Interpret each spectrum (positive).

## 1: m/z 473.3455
81.070   4% C6H9+ | 91.055   5% | 111.117   3% C8H15+ | 119.082   3% | 121.103   3% | 133.087   4% | 137.135   3% | 147.118   4% | 148.122   4% | 161.131   3% | 177.112   3% | 231.210   18% C17H27+ | 232.217   4% C17H28+• | 233.223   5% | 251.045   7% | 252.050   3% | 255.232   21% C16H31O2+ | 307.107   5% | 363.171   11% | 419.236   6% | 471.300   3% | 473.345   100% precursor
Call: Tentative composition C24H50NaO7+. Another ion of the same compound would help confirm this. RT = 291 s

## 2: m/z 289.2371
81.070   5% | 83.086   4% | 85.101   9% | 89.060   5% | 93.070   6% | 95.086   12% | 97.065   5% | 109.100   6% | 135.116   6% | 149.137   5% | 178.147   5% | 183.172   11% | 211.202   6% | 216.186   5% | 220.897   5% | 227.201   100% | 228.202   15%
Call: Tentative composition C16H33O4+. Another ion of the same compound would help confirm this. RT = 292 s

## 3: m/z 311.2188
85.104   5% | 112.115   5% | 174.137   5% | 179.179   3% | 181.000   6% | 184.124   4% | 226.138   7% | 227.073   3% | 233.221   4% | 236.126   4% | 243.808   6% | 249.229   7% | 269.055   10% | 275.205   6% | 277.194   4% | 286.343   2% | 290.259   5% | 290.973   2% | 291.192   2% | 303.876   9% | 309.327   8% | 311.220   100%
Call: The ion is C16H32NaO4+. Another ion of the same compound would help confirm this. RT = 292 s

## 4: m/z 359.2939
81.070   30% C6H9+ | 83.085   11% C6H11+ | 93.069   11% C7H9+ | 95.085   30% C7H11+ | 107.084   17% | 109.102   17% | 121.100   31% C9H13+ | 123.116   13% C9H15+ | 133.100   14% | 135.116   38% C10H15+ | 147.118   11% | 149.132   36% C11H17+ | 163.148   22% C12H19+ | 177.164   12% C13H21+ | 181.123   14% C11H17O2+ | 195.139   23% | 209.155   11% | 249.183   11% | 263.202   11% | 323.273   12% C24H35+ (2 H2O lost) | 341.282   16% C24H37O+ (H2O lost) | 359.295   100% precursor
Call: [M+H-H2O]+ of C24H40O3; best candidate, uncertain: Lithocholic acid, CC(CCC(=O)O)C1CCC2C3CCC4CC(O)CCC4(C)C3CCC12C. Likely class: Steroids and steroid derivatives. RT = 297 s.
Chance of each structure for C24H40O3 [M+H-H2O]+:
Lithocholic acid, CC(CCC(=O)O)C1CCC2C3CCC4CC(O)CCC4(C)C3CCC12C: 0.58
CC(CCC(=O)O)C1CCC2C3CCC4CCCC(O)C4(C)C3CCC12C: 0.04
7alpha-Hydroxy-5beta-cholan-24-oic Acid, CC(CCC(=O)O)C1CCC2C3C(O)CC4CCCCC4(C)C3CCC12C: 0.03
other: 0.35

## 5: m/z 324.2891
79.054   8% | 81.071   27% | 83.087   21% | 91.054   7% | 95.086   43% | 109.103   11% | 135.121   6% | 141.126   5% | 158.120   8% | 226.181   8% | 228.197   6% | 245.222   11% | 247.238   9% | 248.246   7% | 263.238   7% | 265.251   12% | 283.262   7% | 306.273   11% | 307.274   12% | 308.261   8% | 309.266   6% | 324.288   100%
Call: The ion is C20H38NO2+. RT = 304 s

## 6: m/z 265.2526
79.053   6% C6H7+ | 81.070   11% C6H9+ | 83.085   16% C6H11+ | 93.070   4% C7H9+ | 95.086   16% C7H11+ | 97.065   5% C6H9O+ | 97.102   8% C7H13+ | 109.100   8% | 111.118   9% | 121.100   7% | 123.113   3% | 135.116   13% C10H15+ | 137.132   4% C10H17+ | 141.127   4% C9H17O+ | 149.132   9% C11H17+ | 151.149   5% C11H19+ | 153.128   3% | 163.151   8% | 165.161   3% | 167.141   4% | 247.240   42% | 265.253   100% precursor
Call: The ion is C18H33O+. Likely class: Fatty Acyls. RT = 306 s

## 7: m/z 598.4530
89.059   5% C4H9O2+ | 133.085   5% C6H13O3+ | 255.231   100% C16H31O2+ | 256.235   14% | 581.424   7% C30H61O10+ (NH3 lost) | 598.453   7% precursor
Call: Likely CCCCCCCCCCCCCC(=O)OCCOCCOCCOCCOCCOCCOCCOCCO or a close isomer (C30H60O10, [M+NH4]+). RT = 308 s.
Chance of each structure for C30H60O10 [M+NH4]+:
CCCCCCCCCCCCCC(=O)OCCOCCOCCOCCOCCOCCOCCOCCO: 0.74
other: 0.26

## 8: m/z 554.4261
255.232   100% C16H31O2+ | 256.235   17% | 537.400   6% C28H57O9+ (NH3 lost)
Call: Likely CCCCCCCCCCCCCC(=O)OCCOCCOCCOCCOCCOCCOCCO or a close isomer (C28H56O9, [M+NH4]+). RT = 310 s.
Chance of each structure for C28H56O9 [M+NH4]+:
CCCCCCCCCCCCCC(=O)OCCOCCOCCOCCOCCOCCOCCO: 0.74
other: 0.26

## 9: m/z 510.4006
255.232   100% C16H31O2+ | 256.235   15%
Call: Tentatively CCCCCCCCCCCCCC(=O)OCCOCCOCCOCCOCCOCCO or a related isomer (C26H52O8, [M+NH4]+). RT = 314 s.
Chance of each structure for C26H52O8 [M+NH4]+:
CCCCCCCCCCCCCC(=O)OCCOCCOCCOCCOCCOCCO: 0.60
other: 0.40

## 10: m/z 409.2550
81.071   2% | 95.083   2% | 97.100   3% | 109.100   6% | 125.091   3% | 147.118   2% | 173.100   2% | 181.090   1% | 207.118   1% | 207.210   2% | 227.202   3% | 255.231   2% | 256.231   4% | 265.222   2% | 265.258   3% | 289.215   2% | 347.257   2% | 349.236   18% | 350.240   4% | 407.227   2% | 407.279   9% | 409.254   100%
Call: Tentative composition C21H38NaO6+. A better scan would help confirm this. RT = 321 s

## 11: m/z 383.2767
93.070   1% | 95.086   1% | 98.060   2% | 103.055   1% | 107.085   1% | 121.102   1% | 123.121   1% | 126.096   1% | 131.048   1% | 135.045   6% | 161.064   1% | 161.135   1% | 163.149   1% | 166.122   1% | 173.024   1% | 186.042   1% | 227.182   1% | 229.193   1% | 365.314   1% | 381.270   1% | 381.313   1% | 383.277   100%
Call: Tentative composition C20H40NaO5+. Another ion of the same compound would help confirm this. RT = 330 s

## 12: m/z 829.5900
89.059   10% C4H9O2+ | 133.085   10% C6H13O3+ | 143.106   7% C8H15O2+ | 177.112   6% C8H17O4+ | 227.200   6% C14H27O2+ | 283.264   100% C18H35O2+ | 284.266   18%
Call: Tentatively CCCCCCCCCCCCCCCC(=O)OCCOCCOCCOCCOCCOCCOCCOCCOCCOCCOCCOCCOCCO or a related isomer (C42H84O15, [M+H]+). RT = 333 s.
Chance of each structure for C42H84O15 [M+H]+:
CCCCCCCCCCCCCCCC(=O)OCCOCCOCCOCCOCCOCCOCCOCCOCCOCCOCCOCCOCCO: 0.64
other: 0.36

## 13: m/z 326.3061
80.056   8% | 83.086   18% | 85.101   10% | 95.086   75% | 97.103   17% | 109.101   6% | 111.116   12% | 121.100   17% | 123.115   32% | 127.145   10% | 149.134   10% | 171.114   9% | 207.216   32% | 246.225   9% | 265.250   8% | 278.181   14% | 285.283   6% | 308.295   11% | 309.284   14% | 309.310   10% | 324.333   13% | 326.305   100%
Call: Ion C20H40NO2+, likely [M+H]+ of C20H39NO2; structure open. RT = 333 s

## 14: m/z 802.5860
89.059   6% C4H9O2+ | 133.086   11% C6H13O3+ | 171.137   7% C10H19O2+ | 177.111   5% C8H17O4+ | 199.168   4% C12H23O2+ | 283.263   100% C18H35O2+ | 284.268   21% | 538.518   5% | 741.541   7% | 800.574   5% | 802.590   7% precursor
Call: Likely CCCCCCCCCCCCCCCC(=O)OCCOCCOCCOCCOCCOCCOCCOCCOCCOCCOCCOCCO or a close isomer (C40H80O14, [M+NH4]+). RT = 336 s.
Chance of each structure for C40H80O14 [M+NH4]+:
CCCCCCCCCCCCCCCC(=O)OCCOCCOCCOCCOCCOCCOCCOCCOCCOCCOCCOCCO: 0.70
other: 0.30

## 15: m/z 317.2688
81.069   6% C6H9+ | 95.086   8% | 109.103   6% | 211.207   11% | 255.231   100% C16H31O2+ (C2H6O2 lost) | 256.234   13% | 298.312   11%
Call: Likely 2-(2-hydroxyethoxy)ethyl tetradecanoate, CCCCCCCCCCCCCC(=O)OCCOCCO or a close isomer (C18H36O4, [M+H]+). A better scan would help confirm this. RT = 338 s.
Chance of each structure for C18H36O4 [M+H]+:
2-(2-hydroxyethoxy)ethyl tetradecanoate, CCCCCCCCCCCCCC(=O)OCCOCCO: 0.70
other: 0.30

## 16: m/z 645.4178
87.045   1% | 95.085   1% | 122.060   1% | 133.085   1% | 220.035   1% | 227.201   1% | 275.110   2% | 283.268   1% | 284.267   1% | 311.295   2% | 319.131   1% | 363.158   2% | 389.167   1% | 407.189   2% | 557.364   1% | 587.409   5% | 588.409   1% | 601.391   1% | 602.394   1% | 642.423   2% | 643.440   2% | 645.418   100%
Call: The ion is C32H62NaO11+. A better scan would help confirm this. RT = 348 s

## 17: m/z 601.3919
81.071   1% | 89.058   1% | 133.083   1% | 275.108   1% | 283.262   1% C18H35O2+ | 299.274   1% C22H35+ | 305.165   1% | 311.299   1% | 319.135   2% C12H24NaO8+ | 320.142   1% | 345.158   1% | 363.160   5% | 364.163   1% | 543.385   8% C28H56NaO8+ (C2H2O2 lost) | 544.390   2% | 557.364   1% C28H54NaO9+ (C2H4O lost) | 598.402   1% | 601.392   100% precursor
Call: Ion C30H58NaO10+, likely [M+Na]+ of C30H58O10; structure open. A better scan would help confirm this. RT = 351 s.
Chance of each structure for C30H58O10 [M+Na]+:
CCCCCCCC(=O)OCCOCCOCCOCCOCCOCCOCCOC(=O)CCCCCCC: 0.26
CCCCC(CC)C(=O)OCCOCCOCCOCCOCCOCCOCCOC(=O)C(CC)CCCC: 0.11
CCCCCCCC(=O)OCCOCCOCCOCCOCCOCCOCCOC(=O)C(CC)CCCC: 0.10
other: 0.53

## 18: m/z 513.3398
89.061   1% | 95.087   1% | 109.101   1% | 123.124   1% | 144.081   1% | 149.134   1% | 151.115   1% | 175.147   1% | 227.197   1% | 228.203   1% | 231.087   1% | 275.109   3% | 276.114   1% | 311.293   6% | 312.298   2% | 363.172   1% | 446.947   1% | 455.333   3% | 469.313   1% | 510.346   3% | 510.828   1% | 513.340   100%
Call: Low-mass fragments fit 144.081 C10H10N+, 109.101 C8H13+. RT = 361 s

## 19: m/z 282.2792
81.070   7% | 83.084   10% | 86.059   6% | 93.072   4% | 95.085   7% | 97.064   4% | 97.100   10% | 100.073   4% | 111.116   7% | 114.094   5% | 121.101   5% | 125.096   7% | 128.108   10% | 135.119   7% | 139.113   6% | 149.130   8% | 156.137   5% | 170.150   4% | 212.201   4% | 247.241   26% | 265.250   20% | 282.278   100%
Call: Ion C18H36NO+, likely [M+H]+ of C18H35NO; structure open. RT = 363 s

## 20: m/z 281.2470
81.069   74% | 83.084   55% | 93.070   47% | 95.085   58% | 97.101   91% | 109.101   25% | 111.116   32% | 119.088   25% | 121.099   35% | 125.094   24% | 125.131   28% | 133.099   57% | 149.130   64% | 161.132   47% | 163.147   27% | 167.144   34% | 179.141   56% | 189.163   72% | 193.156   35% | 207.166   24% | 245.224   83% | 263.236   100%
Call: The ion is C18H33O2+. A better scan would help confirm this. RT = 372 s

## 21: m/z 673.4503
99.080   1% C6H11O+ | 117.093   1% | 121.100   1% C9H13+ | 133.084   1% | 171.137   8% C10H19O2+ | 199.171   2% | 227.201   8% | 275.108   1% | 311.294   3% C20H39O2+ | 313.300   1% | 319.136   1% C12H24NaO8+ | 338.253   1% | 363.165   6% C16H27O9+ | 364.167   1% | 389.174   1% | 407.185   2% | 497.348   1% | 585.407   1% | 615.444   4% | 616.449   1% | 673.450   100% precursor
Call: The ion is C34H66NaO11+. RT = 386 s

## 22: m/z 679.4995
171.138   92% C10H19O2+ | 172.141   9% | 227.201   100% C14H27O2+ | 228.203   14% | 311.294   8% C20H39O2+
Call: Likely CCCCCCCCCCCC(=O)OCCOCCOCCOCCOCCOCCOCCOCCOC(=O)CCCCCCC or a close isomer (C36H70O11, [M+H]+). RT = 389 s.
Chance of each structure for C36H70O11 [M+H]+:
CCCCCCCCCCCC(=O)OCCOCCOCCOCCOCCOCCOCCOCCOC(=O)CCCCCCC: 0.74
other: 0.26

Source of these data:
Organism or sample type: Homo sapiens
Mass spectrometer: maXis
Study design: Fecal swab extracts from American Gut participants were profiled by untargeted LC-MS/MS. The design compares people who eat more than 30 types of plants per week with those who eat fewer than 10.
Extract: 90% ethanol-water
Material: feces (swab extract)
Study: AMG Veg 500 09222016
Keywords: fecal, American Gut, plant eaters
MassIVE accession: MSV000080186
